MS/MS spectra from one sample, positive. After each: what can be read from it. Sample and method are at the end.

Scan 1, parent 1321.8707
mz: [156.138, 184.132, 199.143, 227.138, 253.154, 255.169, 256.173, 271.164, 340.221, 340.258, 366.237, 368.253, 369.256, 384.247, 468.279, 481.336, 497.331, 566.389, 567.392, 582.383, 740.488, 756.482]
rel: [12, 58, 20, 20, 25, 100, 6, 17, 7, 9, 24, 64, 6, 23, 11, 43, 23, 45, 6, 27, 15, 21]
ion: ["C9H18NO+", "C10H18NO2+", "C10H19N2O2+", "C11H19N2O3+", "C13H21N2O3+", "C13H23N2O3+", null, "C13H23N2O4+", null, "C18H34N3O3+", "C19H32N3O4+", "C19H34N3O4+", null, "C19H34N3O5+", null, null, null, null, null, null, null, null]
Annotation?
Ion formula probably C65H117N12O16+. Confidence 0.50. It comes off at 8.4 min.

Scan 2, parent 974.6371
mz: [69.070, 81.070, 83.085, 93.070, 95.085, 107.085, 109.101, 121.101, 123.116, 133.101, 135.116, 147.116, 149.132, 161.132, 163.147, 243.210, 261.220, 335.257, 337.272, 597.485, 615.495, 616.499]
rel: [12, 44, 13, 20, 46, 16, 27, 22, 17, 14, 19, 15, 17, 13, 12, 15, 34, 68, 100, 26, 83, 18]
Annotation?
Low-mass fragments fit 163.147 C12H19+, 161.132 C12H17+, 149.132 C11H17+, 147.116 C11H15+, 135.116 C10H15+, 133.101 C10H13+, 109.101 C8H13+, 107.085 C8H11+, 95.085 C7H11+, 93.070 C7H9+, 83.085 C6H11+, 81.070 C6H9+, 69.070 C5H9+. It comes off at 8.4 min.

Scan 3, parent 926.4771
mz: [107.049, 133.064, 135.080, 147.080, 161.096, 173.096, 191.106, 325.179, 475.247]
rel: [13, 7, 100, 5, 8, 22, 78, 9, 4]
ion: ["C7H7O+", "C9H9O+", "C9H11O+", "C10H11O+", "C11H13O+", "C12H13O+", "C12H15O2+", "C21H25O3+", "C30H35O5+"]
Identity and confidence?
[M+NH4]+ of C57H64O10; best candidate, uncertain: CC(C)(c1ccc(OCC(O)COc2ccc(C(C)(C)c3ccc(OCC4CO4)cc3)cc2)cc1)c1ccc(OCC(O)COc2ccc(C(C)(C)c3ccc(OCC4CO4)cc3)cc2)cc1. Class: Benzene and substituted derivatives. Confidence 0.65. It comes off at 8.4 min.
Structure candidates for C57H64O10 [M+NH4]+, most likely first: CC(C)(c1ccc(OCC(O)COc2ccc(C(C)(C)c3ccc(OCC4CO4)cc3)cc2)cc1)c1ccc(OCC(O)COc2ccc(C(C)(C)c3ccc(OCC4CO4)cc3)cc2)cc1, p=0.65; other, p=0.35

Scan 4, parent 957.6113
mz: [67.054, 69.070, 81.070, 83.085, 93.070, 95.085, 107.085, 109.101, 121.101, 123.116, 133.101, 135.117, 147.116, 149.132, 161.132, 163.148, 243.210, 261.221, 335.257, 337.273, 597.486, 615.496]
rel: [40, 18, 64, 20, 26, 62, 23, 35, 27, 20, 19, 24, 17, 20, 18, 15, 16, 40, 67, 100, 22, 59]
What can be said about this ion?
Low-mass fragments fit 163.148 C12H19+, 161.132 C12H17+, 149.132 C11H17+, 147.116 C11H15+, 135.117 C10H15+, 133.101 C10H13+, 109.101 C8H13+, 107.085 C8H11+, 95.085 C7H11+, 93.070 C7H9+, 83.085 C6H11+, 81.070 C6H9+, 69.070 C5H9+, 67.054 C5H7+. It comes off at 8.5 min.

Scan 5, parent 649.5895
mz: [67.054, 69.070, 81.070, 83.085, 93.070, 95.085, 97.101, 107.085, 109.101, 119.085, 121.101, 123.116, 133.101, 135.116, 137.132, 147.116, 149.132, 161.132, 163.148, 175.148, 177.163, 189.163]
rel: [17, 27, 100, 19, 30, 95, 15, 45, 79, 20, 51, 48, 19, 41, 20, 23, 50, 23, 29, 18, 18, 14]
ion: ["C5H7+", "C5H9+", "C6H9+", "C6H11+", "C7H9+", "C7H11+", "C7H13+", "C8H11+", "C8H13+", "C9H11+", null, null, "C10H13+", "C10H15+", "C10H17+", "C11H15+", "C11H17+", "C12H17+", "C12H19+", "C13H19+", "C13H21+", "C14H21+"]
What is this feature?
A weak lead: CE 18:2, C45H76O2, [M+H]+. Confidence 0.67. It comes off at 8.4 min.

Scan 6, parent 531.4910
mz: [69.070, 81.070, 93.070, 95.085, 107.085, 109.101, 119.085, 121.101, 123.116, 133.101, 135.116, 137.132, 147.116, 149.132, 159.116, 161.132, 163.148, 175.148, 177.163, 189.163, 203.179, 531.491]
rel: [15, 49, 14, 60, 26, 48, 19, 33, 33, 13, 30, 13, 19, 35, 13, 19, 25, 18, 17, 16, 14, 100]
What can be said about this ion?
Formula candidates: C39H63+ (100% of fragment height). If C39H63+: fragments: 203.179 C15H23+, 189.163 C14H21+, 177.163 C13H21+, 175.148 C13H19+, 163.148 C12H19+, 161.132 C12H17+, 159.116 C12H15+, 149.132 C11H17+, 147.116 C11H15+, 137.132 C10H17+, 135.116 C10H15+, 133.101 C10H13+, 119.085 C9H11+, 109.101 C8H13+, 107.085 C8H11+, 95.085 C7H11+, 93.070 C7H9+, 81.070 C6H9+, 69.070 C5H9+. It comes off at 8.5 min.

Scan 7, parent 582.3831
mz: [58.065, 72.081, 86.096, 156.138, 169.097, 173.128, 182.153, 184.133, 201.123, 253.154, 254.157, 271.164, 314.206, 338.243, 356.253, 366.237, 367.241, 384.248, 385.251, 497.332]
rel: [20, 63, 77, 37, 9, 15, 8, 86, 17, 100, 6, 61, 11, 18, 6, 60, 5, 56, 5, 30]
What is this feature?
Formula candidates: C29H52N5O7+ (100% of fragment height). Low-mass fragments fit 173.128 C8H17N2O2+, 169.097 C8H13N2O2+, 156.138 C9H18NO+, 86.096 C5H12N+, 72.081 C4H10N+, 58.065 C3H8N+. It comes off at 8.5 min.

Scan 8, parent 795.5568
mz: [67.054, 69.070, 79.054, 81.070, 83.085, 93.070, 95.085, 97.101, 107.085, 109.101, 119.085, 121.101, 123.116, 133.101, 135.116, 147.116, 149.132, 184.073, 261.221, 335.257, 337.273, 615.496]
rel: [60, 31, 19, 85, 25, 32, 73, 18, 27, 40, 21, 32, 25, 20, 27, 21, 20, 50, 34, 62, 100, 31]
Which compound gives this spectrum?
Losses from the precursor: C6H12O6 to 615.496. Low-mass fragments fit 149.132 C11H17+, 147.116 C11H15+, 135.116 C10H15+, 133.101 C10H13+, 119.085 C9H11+, 109.101 C8H13+, 107.085 C8H11+, 97.101 C7H13+, 95.085 C7H11+, 93.070 C7H9+, 83.085 C6H11+, 81.070 C6H9+, 79.054 C6H7+, 69.070 C5H9+, 67.054 C5H7+. It comes off at 8.5 min.

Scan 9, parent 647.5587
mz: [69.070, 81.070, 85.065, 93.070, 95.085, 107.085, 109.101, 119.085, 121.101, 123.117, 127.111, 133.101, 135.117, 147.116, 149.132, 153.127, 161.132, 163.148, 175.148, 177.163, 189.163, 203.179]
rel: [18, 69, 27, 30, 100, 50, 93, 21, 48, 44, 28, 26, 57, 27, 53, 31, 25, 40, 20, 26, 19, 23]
ion: ["C5H9+", "C6H9+", "C5H9O+", "C7H9+", "C7H11+", "C8H11+", "C8H13+", "C9H11+", null, null, "C8H15O+", "C10H13+", "C10H15+", "C11H15+", "C11H17+", "C10H17O+", "C12H17+", "C12H19+", "C13H19+", "C13H21+", "C14H21+", "C15H23+"]
What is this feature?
Ion formula probably C41H75O5+. Confidence 0.77. It comes off at 8.5 min.

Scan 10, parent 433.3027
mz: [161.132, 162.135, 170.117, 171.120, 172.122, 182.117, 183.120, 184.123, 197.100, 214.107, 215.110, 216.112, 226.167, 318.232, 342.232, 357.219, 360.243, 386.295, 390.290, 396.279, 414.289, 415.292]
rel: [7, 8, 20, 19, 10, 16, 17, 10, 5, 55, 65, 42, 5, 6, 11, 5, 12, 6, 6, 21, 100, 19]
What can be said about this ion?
Low-mass fragments fit 170.117 C9H16NO2+, 161.132 C12H17+. It comes off at 8.4 min.

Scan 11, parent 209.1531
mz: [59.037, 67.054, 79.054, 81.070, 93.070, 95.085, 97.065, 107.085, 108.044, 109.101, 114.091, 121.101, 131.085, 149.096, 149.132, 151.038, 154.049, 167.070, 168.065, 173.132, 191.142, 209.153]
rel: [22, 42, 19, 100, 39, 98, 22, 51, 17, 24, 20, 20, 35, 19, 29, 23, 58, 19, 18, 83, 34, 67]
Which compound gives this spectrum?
Losses from the precursor: H2O to 191.142, 2 H2O to 173.132, C2H4O2 to 149.132. Low-mass fragments fit 149.132 C11H17+, 149.096 C10H13O+, 109.101 C8H13+, 107.085 C8H11+, 97.065 C6H9O+, 95.085 C7H11+, 93.070 C7H9+, 81.070 C6H9+, 79.054 C6H7+, 67.054 C5H7+. It comes off at 8.5 min.

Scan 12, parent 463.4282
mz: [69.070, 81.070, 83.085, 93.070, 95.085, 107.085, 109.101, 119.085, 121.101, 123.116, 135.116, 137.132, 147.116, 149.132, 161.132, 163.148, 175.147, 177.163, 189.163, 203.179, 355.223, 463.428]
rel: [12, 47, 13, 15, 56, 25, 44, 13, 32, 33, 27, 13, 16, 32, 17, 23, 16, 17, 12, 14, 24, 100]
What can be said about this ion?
Formula candidates: C34H55+ (95% of fragment height). If C34H55+: peaks explained: 203.179 C15H23+, 189.163 C14H21+, 177.163 C13H21+, 175.147 C13H19+, 163.148 C12H19+, 161.132 C12H17+, 149.132 C11H17+, 147.116 C11H15+, 137.132 C10H17+, 135.116 C10H15+, 119.085 C9H11+, 109.101 C8H13+, 107.085 C8H11+, 95.085 C7H11+, 93.070 C7H9+, 83.085 C6H11+, 81.070 C6H9+, 69.070 C5H9+. It comes off at 8.5 min.

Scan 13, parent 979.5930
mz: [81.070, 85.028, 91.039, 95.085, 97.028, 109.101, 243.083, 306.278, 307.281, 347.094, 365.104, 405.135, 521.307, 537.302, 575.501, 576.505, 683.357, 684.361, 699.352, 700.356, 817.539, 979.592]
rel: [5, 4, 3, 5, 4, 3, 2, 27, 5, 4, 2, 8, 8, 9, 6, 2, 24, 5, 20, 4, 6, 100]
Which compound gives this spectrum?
Losses from the precursor: C6H10O5 to 817.539. Low-mass fragments fit 109.101 C8H13+, 97.028 C5H5O2+, 95.085 C7H11+, 91.039 C3H7O3+, 85.028 C4H5O2+, 81.070 C6H9+. It comes off at 8.4 min.

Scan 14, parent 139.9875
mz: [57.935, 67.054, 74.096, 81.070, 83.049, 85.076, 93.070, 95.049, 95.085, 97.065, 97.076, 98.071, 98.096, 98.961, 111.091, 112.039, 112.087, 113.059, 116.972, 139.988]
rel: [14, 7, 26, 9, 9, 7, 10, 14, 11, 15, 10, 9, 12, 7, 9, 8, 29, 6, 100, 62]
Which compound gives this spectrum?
Unknown. It comes off at 8.4 min.

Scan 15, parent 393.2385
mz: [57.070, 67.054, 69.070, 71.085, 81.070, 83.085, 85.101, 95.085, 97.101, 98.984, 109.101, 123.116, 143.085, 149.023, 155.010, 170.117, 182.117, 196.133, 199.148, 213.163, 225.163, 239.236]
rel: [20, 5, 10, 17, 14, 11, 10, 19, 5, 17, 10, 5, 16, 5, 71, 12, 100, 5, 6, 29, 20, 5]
ion: ["C4H9+", "C5H7+", "C5H9+", "C5H11+", "C6H9+", "C6H11+", "C6H13+", "C7H11+", "C7H13+", "H4O4P+", "C8H13+", null, "C11H11+", "C8H5O3+", "C3H8O5P+", null, null, null, "C15H19+", "C16H21+", "C17H21+", "C16H31O+"]
Best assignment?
Ion formula probably C19H38O6P+. Confidence 0.76. It comes off at 8.4 min.
Structure candidates for C19H37O6P [M+H]+, most likely first: CPA(16:0/0:0), CCCCCCCCCCCCCCCC(=O)OCC1COP(=O)(O)O1, p=0.13; other, p=0.87

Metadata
Sample origin: Alternaria
Mass spectrometer: Q Exactive
Time: 3 weeks
Material: fungal culture extract
Extract: ethyl acetate
Method: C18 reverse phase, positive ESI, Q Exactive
Title: Chemical and Genetic Fungal Diversity
Keywords: LCMS, ALTERNARIA
MassIVE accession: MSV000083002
